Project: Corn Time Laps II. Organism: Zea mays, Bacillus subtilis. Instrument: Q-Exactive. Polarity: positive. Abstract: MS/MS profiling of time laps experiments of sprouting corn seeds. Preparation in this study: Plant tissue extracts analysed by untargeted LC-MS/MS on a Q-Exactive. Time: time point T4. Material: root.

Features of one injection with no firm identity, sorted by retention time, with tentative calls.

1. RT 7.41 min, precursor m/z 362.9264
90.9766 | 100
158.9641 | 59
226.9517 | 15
Reads as salt cluster ion (C5H5O10Na6+).

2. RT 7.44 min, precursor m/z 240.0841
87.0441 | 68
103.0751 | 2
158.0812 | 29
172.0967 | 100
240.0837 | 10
By mass alone: 87.0441 C4H7O2+. Candidate ion formulas, none certain: C9H15NNaO5+ (88% of fragment height). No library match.

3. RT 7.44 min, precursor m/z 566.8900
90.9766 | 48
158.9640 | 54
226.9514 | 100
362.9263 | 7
Likely inorganic or metal-containing ion.

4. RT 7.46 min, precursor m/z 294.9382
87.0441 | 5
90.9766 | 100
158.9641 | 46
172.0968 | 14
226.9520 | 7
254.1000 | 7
Likely inorganic or metal-containing ion.

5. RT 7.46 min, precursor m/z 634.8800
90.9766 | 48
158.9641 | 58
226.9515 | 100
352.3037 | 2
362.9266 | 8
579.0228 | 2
Likely inorganic or metal-containing ion.

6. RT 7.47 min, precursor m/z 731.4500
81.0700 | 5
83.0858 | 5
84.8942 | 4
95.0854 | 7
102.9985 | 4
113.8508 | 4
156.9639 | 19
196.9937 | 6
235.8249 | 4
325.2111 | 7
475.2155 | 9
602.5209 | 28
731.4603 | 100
By mass alone: 95.0854 C7H11+, 83.0858 C6H11+, 81.0700 C6H9+. No confident formula. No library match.

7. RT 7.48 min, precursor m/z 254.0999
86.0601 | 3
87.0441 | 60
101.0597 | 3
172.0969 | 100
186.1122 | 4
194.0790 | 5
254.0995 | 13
[M+Na]+ of C10H17NO5; best candidate, uncertain: 2-[acetyl(2-acetyloxyethyl)amino]ethyl acetate, CC(=O)OCCN(CCOC(C)=O)C(C)=O. Class: Carboxylic acids and derivatives.
Ranked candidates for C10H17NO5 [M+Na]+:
  2-[acetyl(2-acetyloxyethyl)amino]ethyl acetate, CC(=O)OCCN(CCOC(C)=O)C(C)=O 0.65
  none of these 0.35
Peak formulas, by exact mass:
  87.0441: C4H7O2+
  172.0969: C8H14NO3+ (C2H3NaO2 lost)
  194.0790: C8H13NNaO3+ (C2H4O2 lost)
  254.0995: precursor

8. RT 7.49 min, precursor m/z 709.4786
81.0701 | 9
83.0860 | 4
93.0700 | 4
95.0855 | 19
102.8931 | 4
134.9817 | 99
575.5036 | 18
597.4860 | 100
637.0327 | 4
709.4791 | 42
Ion C38H71NaO8P+, likely [M+Na]+ of C38H71O8P; structure open.
Ranked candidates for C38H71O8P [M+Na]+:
  CCCCCC=CCC=CCCCCCCCC(=O)OC(COC(=O)CCCCCCCCCCCCCCC)COP(=O)(O)OC 0.30
  CCCCCC=CCC=CCCCCCCCC(=O)OCC(COP(=O)(O)OC)OC(=O)CCCCCCCCCCCCCCC (in silico) 0.05
  CCCCCCC=CCC=CCCCCCCCC(=O)OC(COC(=O)CCCCCCCCCCCCCC)COP(=O)(O)OC 0.04
  CCCCCC=CCC=CCCCCCCCCCC(=O)OC(COC(=O)CCCCCCCCCCCCC)COP(=O)(O)OC 0.03
  none of these 0.58
Peak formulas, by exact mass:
  81.0701: C6H9+
  83.0860: C6H11+
  95.0855: C7H11+
  134.9817: CH5NaO4P+
  709.4791: precursor

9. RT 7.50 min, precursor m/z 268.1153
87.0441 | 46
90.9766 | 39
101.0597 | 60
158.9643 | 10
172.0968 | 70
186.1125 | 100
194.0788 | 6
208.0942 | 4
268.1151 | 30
Ion C11H19NNaO5+, likely [M+Na]+ of C11H19NO5; structure open. This ion alone may not settle the call.
Peak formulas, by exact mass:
  87.0441: C4H7O2+
  101.0597: C5H9O2+
  172.0968: C8H14NO3+ (C3H5NaO2 lost)
  186.1125: C9H16NO3+ (C2H3NaO2 lost)
  194.0788: C8H13NNaO3+ (C3H6O2 lost)
  208.0942: C9H15NNaO3+ (C2H4O2 lost)
  268.1151: precursor

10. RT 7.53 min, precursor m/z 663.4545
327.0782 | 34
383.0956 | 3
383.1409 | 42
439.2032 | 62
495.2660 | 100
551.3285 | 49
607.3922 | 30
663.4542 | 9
Likely Tris(2,4-di-tert-butylphenyl)phosphate, CC(C)(C)c1ccc(OP(=O)(Oc2ccc(C(C)(C)C)cc2C(C)(C)C)Oc2ccc(C(C)(C)C)cc2C(C)(C)C)c(C(C)(C)C)c1 or a close isomer (C42H63O4P, [M+H]+).
Ranked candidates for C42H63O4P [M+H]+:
  Tris(2,4-di-tert-butylphenyl)phosphate, CC(C)(C)c1ccc(OP(=O)(Oc2ccc(C(C)(C)C)cc2C(C)(C)C)Oc2ccc(C(C)(C)C)cc2C(C)(C)C)c(C(C)(C)C)c1 0.38
  tris(3,5-ditert-butylphenyl) phosphate, CC(C)(C)c1cc(OP(=O)(Oc2cc(C(C)(C)C)cc(C(C)(C)C)c2)Oc2cc(C(C)(C)C)cc(C(C)(C)C)c2)cc(C(C)(C)C)c1 0.04
  none of these 0.58
Peak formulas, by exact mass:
  327.0782: C18H16O4P+
  383.1409: C22H24O4P+
  439.2032: C26H32O4P+
  495.2660: C30H40O4P+
  551.3285: C34H48O4P+
  607.3922: C38H56O4P+ (C4H8 lost)
  663.4542: precursor

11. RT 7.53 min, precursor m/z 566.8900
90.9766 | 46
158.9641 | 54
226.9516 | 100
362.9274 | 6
Likely inorganic or metal-containing ion.

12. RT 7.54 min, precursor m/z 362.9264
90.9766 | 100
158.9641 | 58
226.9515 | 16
Reads as salt cluster ion (C5H5O10Na6+).

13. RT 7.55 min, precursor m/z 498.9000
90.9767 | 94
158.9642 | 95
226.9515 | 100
Reads as salt cluster ion (C7H3O10F6Na6+).

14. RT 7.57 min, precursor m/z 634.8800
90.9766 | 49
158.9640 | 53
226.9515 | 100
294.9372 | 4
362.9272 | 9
Likely inorganic or metal-containing ion.

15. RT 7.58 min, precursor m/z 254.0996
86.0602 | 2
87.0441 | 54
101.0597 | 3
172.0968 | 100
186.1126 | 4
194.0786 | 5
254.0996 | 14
[M+Na]+ of C10H17NO5; best candidate, uncertain: 2-[acetyl(2-acetyloxyethyl)amino]ethyl acetate, CC(=O)OCCN(CCOC(C)=O)C(C)=O.
Ranked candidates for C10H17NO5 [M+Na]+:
  2-[acetyl(2-acetyloxyethyl)amino]ethyl acetate, CC(=O)OCCN(CCOC(C)=O)C(C)=O 0.65
  none of these 0.35
Peak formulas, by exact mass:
  87.0441: C4H7O2+
  172.0968: C8H14NO3+ (C2H3NaO2 lost)
  186.1126: C9H16NO3+ (CHNaO2 lost)
  194.0786: C8H13NNaO3+ (C2H4O2 lost)
  254.0996: precursor
